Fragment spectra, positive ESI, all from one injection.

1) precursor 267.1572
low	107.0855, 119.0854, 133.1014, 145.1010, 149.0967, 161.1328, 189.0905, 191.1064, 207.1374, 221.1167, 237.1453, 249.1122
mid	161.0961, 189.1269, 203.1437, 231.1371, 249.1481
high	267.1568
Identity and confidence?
Ion formula probably C13H24NaO4+. This spectrum alone may not be enough to confirm it. Elutes at 2.4 min.
Structure candidates for C13H24O4 [M+Na]+, most likely first: Brassylic acid, O=C(O)CCCCCCCCCCCC(=O)O, p=0.26; CC(C)C(O)C1(C)CCC(C(=O)O)C(C)(C)O1, p=0.04; something else, p=0.70
Fragment ions: 107.0855: C8H11+; 119.0854: C9H11+; 133.1014: C10H13+; 145.1010: C11H13+; 149.0967: C10H13O+; 161.0961: C11H13O+; 161.1328: C12H17+; 189.1269: C13H17O+; 207.1374: C13H19O2+; 237.1453: C12H22NaO3+; 267.1568: precursor

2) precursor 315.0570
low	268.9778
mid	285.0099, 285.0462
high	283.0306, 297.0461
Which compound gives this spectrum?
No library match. Formula candidates: C10H11N4O8+ 0.69; C10H19O7S2+ 0.12. The first would be C10H10N4O8 as [M+H]+. If C10H11N4O8+: peaks explained: 297.0461 C10H9N4O7+, 285.0462 C9H9N4O7+, 285.0099 C8H5N4O8+, 283.0306 C9H7N4O7+. Mass differences fit H2O to 297.0461, CH2O to 285.0462, CH4O to 283.0306. Elutes at 3.5 min.

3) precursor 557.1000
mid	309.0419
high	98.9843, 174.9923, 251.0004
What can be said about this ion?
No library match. Formula candidates: C16H27N2NaO16P+ 0.10. Elutes at 3.2 min.

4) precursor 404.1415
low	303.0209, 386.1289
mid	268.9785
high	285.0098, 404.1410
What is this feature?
Likely siloxane background ion. Elutes at 2.9 min.

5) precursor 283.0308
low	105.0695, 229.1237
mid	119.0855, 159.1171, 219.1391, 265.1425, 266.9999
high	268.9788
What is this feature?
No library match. No confident formula. Elutes at 3.2 min.

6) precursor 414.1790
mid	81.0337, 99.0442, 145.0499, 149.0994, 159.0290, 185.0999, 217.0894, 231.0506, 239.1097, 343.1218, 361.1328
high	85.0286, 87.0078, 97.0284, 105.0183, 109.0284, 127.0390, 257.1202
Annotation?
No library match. Formula candidates: C16H32NO9S+ 0.15. Low-mass fragments fit 159.0290 C6H7O5+, 145.0499 C6H9O4+, 127.0390 C6H7O3+, 109.0284 C6H5O2+, 105.0183 C3H5O4+, 99.0442 C5H7O2+, 97.0284 C5H5O2+, 87.0078 C3H3O3+, 85.0286 C4H5O2+, 81.0337 C5H5O+. Elutes at 2.8 min.

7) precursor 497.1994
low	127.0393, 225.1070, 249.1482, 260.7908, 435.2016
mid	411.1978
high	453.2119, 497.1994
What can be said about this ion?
C22H34NaO11+; most likely C22H34O11 as [M+Na]+. No structure assigned. Elutes at 2.7 min.

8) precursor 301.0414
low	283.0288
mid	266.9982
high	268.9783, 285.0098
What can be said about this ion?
Likely siloxane background ion. Elutes at 3.2 min.

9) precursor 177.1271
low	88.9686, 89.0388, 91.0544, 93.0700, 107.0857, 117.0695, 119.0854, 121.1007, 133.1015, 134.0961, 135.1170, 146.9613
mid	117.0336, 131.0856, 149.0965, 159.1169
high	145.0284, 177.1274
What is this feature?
Ion formula C12H17O+; adduct and structure open. Elutes at 2.4 min.

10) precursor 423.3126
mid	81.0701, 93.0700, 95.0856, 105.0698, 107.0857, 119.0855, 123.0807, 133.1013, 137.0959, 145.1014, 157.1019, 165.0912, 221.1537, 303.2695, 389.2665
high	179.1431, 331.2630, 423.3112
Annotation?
Ion formula probably C25H43O5+. A better scan would help confirm this. Elutes at 5.2 min.
Structure candidates for C25H42O5 [M+H]+, most likely first: CCCCCc1oc(C=CCCCCCCCCC(=O)OCC(O)CO)c(C)c1C (in silico), p=0.11; something else, p=0.89
Fragment ions: 81.0701: C6H9+; 93.0700: C7H9+; 95.0856: C7H11+; 105.0698: C8H9+; 107.0857: C8H11+; 119.0855: C9H11+; 123.0807: C8H11O+; 133.1013: C10H13+; 137.0959: C9H13O+; 145.1014: C11H13+; 157.1019: C12H13+; 165.0912: C10H13O2+; 179.1431: C12H19O+; 221.1537: C14H21O2+; 303.2695: C21H35O+; 331.2630: C22H35O2+; 423.3112: precursor

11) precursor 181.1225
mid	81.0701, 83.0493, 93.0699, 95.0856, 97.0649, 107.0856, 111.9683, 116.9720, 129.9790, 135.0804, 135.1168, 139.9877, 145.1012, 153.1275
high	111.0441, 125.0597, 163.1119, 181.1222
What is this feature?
C11H17O2+; most likely C11H16O2 as [M+H]+. No structure assigned. Elutes at 4.9 min.
Fragment ions: 81.0701: C6H9+; 83.0493: C5H7O+; 93.0699: C7H9+; 95.0856: C7H11+; 97.0649: C6H9O+; 107.0856: C8H11+; 111.0441: C6H7O2+; 125.0597: C7H9O2+; 135.0804: C9H11O+; 135.1168: C10H15+; 145.1012: C11H13+; 153.1275: C10H17O+; 163.1119: C11H15O+; 181.1222: precursor

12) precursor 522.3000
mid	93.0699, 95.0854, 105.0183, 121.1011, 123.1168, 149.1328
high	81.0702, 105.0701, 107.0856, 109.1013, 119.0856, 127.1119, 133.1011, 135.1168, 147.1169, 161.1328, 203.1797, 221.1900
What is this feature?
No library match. Formula candidates: C27H44N3O5S+ 0.48. Low-mass fragments fit 161.1328 C12H17+, 149.1328 C11H17+, 147.1169 C11H15+, 135.1168 C10H15+, 133.1011 C10H13+, 127.1119 C8H15O+, 123.1168 C9H15+, 121.1011 C9H13+, 119.0856 C9H11+, 109.1013 C8H13+, 107.0856 C8H11+, 105.0701 C8H9+, 105.0183 C3H5O4+, 95.0854 C7H11+, 93.0699 C7H9+, 81.0702 C6H9+. Elutes at 3.2 min.

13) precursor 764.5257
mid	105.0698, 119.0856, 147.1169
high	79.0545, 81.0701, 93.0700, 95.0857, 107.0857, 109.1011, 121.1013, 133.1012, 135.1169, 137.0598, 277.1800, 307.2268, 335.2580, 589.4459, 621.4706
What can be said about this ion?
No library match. No confident formula. Low-mass fragments fit 147.1169 C11H15+, 135.1169 C10H15+, 133.1012 C10H13+, 121.1013 C9H13+, 119.0856 C9H11+, 109.1011 C8H13+, 107.0857 C8H11+, 105.0698 C8H9+, 95.0857 C7H11+, 93.0700 C7H9+, 81.0701 C6H9+, 79.0545 C6H7+. Elutes at 5.9 min.

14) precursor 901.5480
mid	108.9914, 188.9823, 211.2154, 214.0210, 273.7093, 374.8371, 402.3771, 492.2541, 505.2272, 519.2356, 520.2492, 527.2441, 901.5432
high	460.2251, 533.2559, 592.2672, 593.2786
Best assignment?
C55H73N4O7+; most likely C55H72N4O7 as [M+H]+. No structure assigned. Elutes at 7.1 min.
Fragment ions: 492.2541: C33H34NO3+; 519.2356: C29H33N3O6+•; 520.2492: C34H34NO4+; 592.2672: C35H36N4O5+•; 901.5432: precursor

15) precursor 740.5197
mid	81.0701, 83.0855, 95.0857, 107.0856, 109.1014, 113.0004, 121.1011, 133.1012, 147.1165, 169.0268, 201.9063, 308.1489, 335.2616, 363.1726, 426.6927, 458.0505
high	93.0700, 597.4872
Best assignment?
Ion formula probably C41H75NO8P+. Elutes at 6.5 min.
Structure candidates for C41H71O8P [M+NH4]+, most likely first: CCC=CCC=CCC=CCCCCCCCC(=O)OC(COC(=O)CCCCCCCC=CCC=CCCCCC)COP(=O)(O)OCC, p=0.30; CCC=CCC=CCC=CCCCCCCCCCC(=O)OC(COC(=O)CCCCCCCC=CCC=CCCC)COP(=O)(O)OCC, p=0.04; something else, p=0.66
Fragment ions: 81.0701: C6H9+; 83.0855: C6H11+; 93.0700: C7H9+; 95.0857: C7H11+; 107.0856: C8H11+; 109.1014: C8H13+; 113.0004: CH6O4P+; 121.1011: C9H13+; 133.1012: C10H13+; 147.1165: C11H15+; 169.0268: C4H10O5P+; 308.1489: C16H22NO5+; 363.1726: C20H28O4P+

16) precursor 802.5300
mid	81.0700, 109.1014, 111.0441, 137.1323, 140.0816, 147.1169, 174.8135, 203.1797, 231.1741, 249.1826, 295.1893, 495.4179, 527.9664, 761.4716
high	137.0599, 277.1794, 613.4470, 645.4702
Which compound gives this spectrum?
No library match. No confident formula. Low-mass fragments fit 147.1169 C11H15+, 140.0816 C6H10N3O+, 137.1323 C10H17+, 111.0441 C6H7O2+, 109.1014 C8H13+, 81.0700 C6H9+. Elutes at 7.5 min.

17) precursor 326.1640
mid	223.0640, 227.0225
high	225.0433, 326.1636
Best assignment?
Likely siloxane background ion. Elutes at 3.5 min.

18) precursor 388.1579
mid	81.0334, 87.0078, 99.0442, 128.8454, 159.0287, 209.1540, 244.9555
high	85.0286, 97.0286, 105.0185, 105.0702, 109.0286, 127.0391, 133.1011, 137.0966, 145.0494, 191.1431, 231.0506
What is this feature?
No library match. Formula candidates: C15H27NNaO9+ 0.43. Low-mass fragments fit 137.0966 C9H13O+, 133.1011 C10H13+, 127.0391 C6H7O3+, 109.0286 C6H5O2+, 105.0702 C8H9+, 105.0185 C3H5O4+, 99.0442 C5H7O2+, 97.0286 C5H5O2+, 87.0078 C3H3O3+, 85.0286 C4H5O2+, 81.0334 C5H5O+. Elutes at 2.7 min.

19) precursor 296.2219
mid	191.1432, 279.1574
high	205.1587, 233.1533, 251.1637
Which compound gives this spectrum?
Ion formula probably C17H30NO3+. Elutes at 3.2 min.
Fragment ions: 191.1432: C13H19O+; 205.1587: C14H21O+; 233.1533: C15H21O2+; 251.1637: C15H23O3+

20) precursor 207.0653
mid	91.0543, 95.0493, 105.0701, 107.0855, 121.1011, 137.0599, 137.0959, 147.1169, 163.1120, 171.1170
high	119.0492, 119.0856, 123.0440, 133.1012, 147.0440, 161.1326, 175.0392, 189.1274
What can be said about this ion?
Ion formula probably C11H11O4+. Elutes at 2.2 min.
Fragment ions: 91.0543: C7H7+; 95.0493: C6H7O+; 105.0701: C8H9+; 107.0855: C8H11+; 119.0492: C8H7O+; 119.0856: C9H11+; 123.0440: C7H7O2+; 137.0599: C8H9O2+; 147.0440: C9H7O2+; 175.0392: C10H7O3+

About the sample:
Organism or sample type: Cucumis melo
MS platform: q-exactive
Study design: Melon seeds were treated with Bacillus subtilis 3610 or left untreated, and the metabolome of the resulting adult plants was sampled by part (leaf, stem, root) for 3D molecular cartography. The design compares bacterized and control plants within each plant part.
Sample metadata: material: leaf; treatment: untreated seeds (control); time: 45 days plant
Data set: Bacterized plants 2 - control and 3610
MassIVE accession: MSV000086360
